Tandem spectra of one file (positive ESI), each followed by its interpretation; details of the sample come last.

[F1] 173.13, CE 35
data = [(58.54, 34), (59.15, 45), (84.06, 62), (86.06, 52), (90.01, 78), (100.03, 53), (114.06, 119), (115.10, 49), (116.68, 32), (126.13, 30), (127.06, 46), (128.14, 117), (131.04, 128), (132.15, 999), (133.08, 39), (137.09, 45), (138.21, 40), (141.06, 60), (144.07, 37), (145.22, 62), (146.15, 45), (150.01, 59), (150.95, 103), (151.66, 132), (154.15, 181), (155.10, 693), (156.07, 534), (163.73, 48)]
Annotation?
Ion formula probably C8H17N2O2+. The call may need more than this one scan. The spectrum may be mixed. It comes off at 12.1 min.

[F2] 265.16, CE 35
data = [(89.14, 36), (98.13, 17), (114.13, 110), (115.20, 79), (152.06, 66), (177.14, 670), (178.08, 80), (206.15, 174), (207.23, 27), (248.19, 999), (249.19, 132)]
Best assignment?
Ion formula probably C14H21N2O3+. The call may need more than this one scan. It comes off at 16.6 min.

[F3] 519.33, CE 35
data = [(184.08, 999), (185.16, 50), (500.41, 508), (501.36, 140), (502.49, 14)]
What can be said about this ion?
Ion formula probably C30H47O7+. The call may need more than this one scan. It comes off at 37.2 min.

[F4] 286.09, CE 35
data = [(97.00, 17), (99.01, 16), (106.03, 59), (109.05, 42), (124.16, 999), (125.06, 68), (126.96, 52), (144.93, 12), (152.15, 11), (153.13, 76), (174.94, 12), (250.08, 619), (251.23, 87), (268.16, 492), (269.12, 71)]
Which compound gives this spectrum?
Ion formula probably C12H16NO7+. The call may need more than this one scan. It comes off at 12.4 min.

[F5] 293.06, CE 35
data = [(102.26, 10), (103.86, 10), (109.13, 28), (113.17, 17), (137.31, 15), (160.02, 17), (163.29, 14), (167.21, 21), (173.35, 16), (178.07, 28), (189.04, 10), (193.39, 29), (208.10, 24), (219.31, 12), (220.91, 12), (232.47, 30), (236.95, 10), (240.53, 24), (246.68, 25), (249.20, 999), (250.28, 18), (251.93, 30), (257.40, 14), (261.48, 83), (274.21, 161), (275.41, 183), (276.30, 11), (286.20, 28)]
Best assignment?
Ion formula probably C12H14NaO7+. The call may need more than this one scan. It comes off at 6.4 min.

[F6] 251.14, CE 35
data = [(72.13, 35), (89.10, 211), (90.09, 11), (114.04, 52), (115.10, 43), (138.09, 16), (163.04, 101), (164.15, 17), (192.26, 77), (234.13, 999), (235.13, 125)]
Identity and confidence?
Ion formula probably C13H19N2O3+. The call may need more than this one scan. The spectrum may be mixed. It comes off at 13.8 min.

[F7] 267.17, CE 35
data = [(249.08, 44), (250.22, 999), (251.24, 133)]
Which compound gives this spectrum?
Ion formula probably C12H28O4P+. The call may need more than this one scan. It comes off at 15.4 min.

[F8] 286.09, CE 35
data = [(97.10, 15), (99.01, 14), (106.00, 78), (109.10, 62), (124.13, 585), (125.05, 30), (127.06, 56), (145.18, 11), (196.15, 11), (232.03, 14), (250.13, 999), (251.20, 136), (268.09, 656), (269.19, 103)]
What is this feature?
Ion formula probably C12H16NO7+. The call may need more than this one scan. It comes off at 13.2 min.

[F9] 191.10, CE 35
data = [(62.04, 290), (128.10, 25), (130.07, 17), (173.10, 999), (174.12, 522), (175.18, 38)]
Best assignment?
Ion formula probably C7H15N2O4+. The call may need more than this one scan. It comes off at 6.4 min.

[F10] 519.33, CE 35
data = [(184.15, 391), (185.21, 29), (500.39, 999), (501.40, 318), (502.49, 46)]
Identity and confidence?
Ion formula probably C30H47O7+. The call may need more than this one scan. It comes off at 38.1 min.

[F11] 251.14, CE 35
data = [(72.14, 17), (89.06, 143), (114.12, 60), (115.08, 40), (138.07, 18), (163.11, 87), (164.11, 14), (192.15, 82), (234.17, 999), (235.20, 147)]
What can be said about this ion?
Ion formula probably C13H19N2O3+. The call may need more than this one scan. The spectrum may be mixed. It comes off at 14.7 min.

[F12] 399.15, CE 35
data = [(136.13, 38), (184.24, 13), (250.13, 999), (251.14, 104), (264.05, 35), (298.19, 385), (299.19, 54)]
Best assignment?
Ion formula probably C15H23N6O5S+. The call may need more than this one scan. It comes off at 5.9 min.

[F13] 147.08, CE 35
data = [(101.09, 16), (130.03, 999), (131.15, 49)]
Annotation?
Ion formula probably C5H11N2O3+. The call may need more than this one scan. It comes off at 5.8 min.

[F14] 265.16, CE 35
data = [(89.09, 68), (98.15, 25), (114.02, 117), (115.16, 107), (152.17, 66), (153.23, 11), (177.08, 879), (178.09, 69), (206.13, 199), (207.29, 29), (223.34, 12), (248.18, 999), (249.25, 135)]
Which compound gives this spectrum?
Ion formula probably C14H21N2O3+. The call may need more than this one scan. The spectrum may be mixed. It comes off at 15.7 min.

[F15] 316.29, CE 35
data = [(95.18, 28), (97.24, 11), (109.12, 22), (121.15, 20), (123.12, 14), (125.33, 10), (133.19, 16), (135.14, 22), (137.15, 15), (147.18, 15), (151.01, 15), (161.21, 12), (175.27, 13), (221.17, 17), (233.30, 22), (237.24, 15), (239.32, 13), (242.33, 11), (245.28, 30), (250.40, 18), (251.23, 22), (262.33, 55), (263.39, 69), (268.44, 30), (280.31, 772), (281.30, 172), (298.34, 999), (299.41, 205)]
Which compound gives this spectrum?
Ion formula probably C18H38NO3+. The call may need more than this one scan. The spectrum may be mixed. It comes off at 31.7 min.

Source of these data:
Species named by the depositors: Solanum melongena
Mass spectrometer: LTQ-FT (Thermo Fisher Scientific)
Sample metadata: tissue: peel of fruit; cultivar: Senryounigou; organism: Solanum melongena
Project: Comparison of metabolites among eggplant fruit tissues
